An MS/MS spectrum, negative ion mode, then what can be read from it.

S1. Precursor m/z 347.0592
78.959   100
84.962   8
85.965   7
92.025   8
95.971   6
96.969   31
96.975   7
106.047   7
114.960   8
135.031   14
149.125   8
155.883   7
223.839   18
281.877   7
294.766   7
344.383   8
[M-H]- of C10H14N5O7P, probably adenosine 5'-monophosphate, Nc1ncnc2c1ncn2C1OC(COP(=O)(O)O)C(O)C1O. Class: Purine nucleotides. The selected precursor is its M+1 isotope peak. The spectrum may be mixed. Retention 1.4 min. Energy setting: 35.

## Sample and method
Sample origin: Vibrio cholerae
Mass spectrometer: Thermo Fusion Orbitrap
Sample metadata: genotype: wild type; strain: N16961 background; method: rp neg; material: bacterial cells; sample source: Bacterial origin
Study: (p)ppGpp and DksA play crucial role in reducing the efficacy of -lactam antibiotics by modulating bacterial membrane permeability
